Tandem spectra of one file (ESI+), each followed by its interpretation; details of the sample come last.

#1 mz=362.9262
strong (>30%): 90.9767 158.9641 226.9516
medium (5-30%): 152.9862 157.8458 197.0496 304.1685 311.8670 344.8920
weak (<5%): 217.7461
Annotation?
Reads as inorganic or metal-containing ion. Confidence 0.80. RT 4.2 min.

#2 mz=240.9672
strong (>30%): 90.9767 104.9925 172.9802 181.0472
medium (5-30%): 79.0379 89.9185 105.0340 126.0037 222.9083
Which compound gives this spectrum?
Reads as salt cluster ion (C4H5O6Na4+). Confidence 0.97. RT 4.2 min.

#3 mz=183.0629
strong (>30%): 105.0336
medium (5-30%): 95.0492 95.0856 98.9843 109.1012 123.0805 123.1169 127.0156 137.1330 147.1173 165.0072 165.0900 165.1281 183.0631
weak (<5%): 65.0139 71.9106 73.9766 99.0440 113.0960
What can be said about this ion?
Ion formula probably C7H12NaO4+. Confidence 0.73. RT 4.2 min.
Peaks:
  95.0492 C6H7O+ (loss of CH5NaO3)
  99.0440 C5H7O2+ (loss of C2H5NaO2)
  105.0336 C7H5O+ (loss of H7NaO3)
  183.0631 precursor
Candidates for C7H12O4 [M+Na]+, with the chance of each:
  0.08 3,3-Dimethylglutaric acid, CC(C)(CC(=O)O)CC(=O)O
  0.06 2,2-dimethylglutaric acid, CC(C)(CCC(=O)O)C(=O)O
  0.86 other

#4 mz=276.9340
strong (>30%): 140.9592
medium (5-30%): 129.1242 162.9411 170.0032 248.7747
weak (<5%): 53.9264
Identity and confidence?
Reads as inorganic or metal-containing ion. This scan alone may not settle the call. Confidence 0.78. RT 4.2 min.

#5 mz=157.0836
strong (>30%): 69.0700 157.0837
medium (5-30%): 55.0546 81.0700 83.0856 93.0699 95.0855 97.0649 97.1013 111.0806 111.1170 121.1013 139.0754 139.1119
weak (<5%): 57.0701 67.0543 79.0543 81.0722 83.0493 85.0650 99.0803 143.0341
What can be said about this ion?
Ion C6H14NaO3+, likely [M+Na]+ of C6H14O3; structure open. RT 4.3 min.

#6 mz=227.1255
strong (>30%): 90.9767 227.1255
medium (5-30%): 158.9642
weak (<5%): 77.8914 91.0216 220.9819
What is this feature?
Composition C10H20NaO4+; not identified further. This ion alone may not settle the call. Some main peaks are unassigned, so the spectrum may be mixed. RT 4.3 min.

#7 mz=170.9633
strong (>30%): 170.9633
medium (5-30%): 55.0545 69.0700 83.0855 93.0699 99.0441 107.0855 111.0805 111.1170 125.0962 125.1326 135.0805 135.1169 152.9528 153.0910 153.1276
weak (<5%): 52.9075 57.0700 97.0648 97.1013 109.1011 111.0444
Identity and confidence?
Neutral losses: H2O to 152.9528. Formula: undetermined. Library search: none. RT 4.3 min.

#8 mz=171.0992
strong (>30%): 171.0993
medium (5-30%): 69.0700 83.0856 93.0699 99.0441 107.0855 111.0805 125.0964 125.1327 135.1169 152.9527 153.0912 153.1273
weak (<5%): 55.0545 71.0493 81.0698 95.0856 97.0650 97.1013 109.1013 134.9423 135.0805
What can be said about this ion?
Low-mass fragments fit 99.0441 C5H7O2+, 97.0650 C6H9O+. Formula: undetermined. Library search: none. RT 4.3 min.

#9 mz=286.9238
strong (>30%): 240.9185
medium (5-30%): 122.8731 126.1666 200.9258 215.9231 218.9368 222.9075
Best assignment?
Reads as inorganic or metal-containing ion. Confidence 0.80. RT 4.3 min.

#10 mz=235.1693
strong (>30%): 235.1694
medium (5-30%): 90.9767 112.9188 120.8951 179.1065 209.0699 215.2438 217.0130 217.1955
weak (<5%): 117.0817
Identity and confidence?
Ion formula probably C15H23O2+. RT 4.3 min.

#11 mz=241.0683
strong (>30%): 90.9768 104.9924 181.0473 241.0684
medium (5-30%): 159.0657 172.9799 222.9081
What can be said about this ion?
Composition C9H14NaO6+; not identified further. RT 4.3 min.

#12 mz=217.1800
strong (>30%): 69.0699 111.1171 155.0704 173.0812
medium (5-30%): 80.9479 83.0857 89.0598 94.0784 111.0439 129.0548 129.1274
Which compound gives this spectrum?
Ion C12H25O3+, likely [M+H]+ of C12H24O3; structure open. RT 4.4 min.

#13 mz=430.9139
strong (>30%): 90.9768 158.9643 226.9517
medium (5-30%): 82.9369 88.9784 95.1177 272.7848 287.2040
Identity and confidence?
Reads as inorganic or metal-containing ion. Confidence 0.80. RT 4.4 min.

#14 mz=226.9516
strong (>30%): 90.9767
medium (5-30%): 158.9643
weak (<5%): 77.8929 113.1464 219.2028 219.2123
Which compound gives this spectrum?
Reads as inorganic or metal-containing ion. Confidence 0.65. RT 4.4 min.

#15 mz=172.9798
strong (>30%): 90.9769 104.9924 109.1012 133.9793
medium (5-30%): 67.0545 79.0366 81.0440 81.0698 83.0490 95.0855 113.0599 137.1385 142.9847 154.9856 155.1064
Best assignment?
Reads as salt cluster ion (C3H4O4Na3+). Confidence 0.94. RT 4.4 min.

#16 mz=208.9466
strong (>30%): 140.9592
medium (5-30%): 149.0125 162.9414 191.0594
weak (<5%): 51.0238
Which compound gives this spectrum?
Reads as inorganic or metal-containing ion. Confidence 0.80. RT 4.4 min.

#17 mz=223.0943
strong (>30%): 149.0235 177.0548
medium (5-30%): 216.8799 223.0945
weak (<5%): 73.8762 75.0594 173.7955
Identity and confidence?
Composition C10H16NaO4+; not identified further. This ion alone may not settle the call. Some main peaks are unassigned, so the spectrum may be mixed. RT 4.4 min.

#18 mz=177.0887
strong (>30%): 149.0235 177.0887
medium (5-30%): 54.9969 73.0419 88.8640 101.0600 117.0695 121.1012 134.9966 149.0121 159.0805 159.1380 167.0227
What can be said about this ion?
Composition C9H14NaO2+; not identified further. This ion alone may not settle the call. RT 4.4 min.

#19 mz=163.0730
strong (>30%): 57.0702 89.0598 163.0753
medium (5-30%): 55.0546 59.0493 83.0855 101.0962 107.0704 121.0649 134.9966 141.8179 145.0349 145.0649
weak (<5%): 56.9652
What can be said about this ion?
Ion C10H11O2+, likely [M+H]+ of C10H10O2; structure open. RT 4.5 min.

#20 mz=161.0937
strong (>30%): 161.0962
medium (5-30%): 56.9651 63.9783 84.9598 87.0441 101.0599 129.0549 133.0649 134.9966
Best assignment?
Ion C11H13O+, likely [M+H]+ of C11H12O; structure open. RT 4.5 min.

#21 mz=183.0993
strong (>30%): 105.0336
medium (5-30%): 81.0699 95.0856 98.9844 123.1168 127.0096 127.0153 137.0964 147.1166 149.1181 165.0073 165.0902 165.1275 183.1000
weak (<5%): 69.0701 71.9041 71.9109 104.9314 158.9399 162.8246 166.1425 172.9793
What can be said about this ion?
Ion formula probably C8H16NaO3+. Some main peaks are unassigned, so the spectrum may be mixed. RT 4.5 min.

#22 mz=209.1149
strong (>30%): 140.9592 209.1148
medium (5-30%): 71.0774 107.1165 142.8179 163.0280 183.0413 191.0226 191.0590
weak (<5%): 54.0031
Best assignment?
Ion formula probably C10H18NaO3+. This ion alone may not settle the call. Some main peaks are unassigned, so the spectrum may be mixed. RT 4.5 min.

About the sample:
Acquired on: Q Exactive HF
Sample: method: positive mode LC-MS/MS, Q Exactive HF; run type: blank
Study: DOM Interlab-LCMS 2021 - Lab24
Accession: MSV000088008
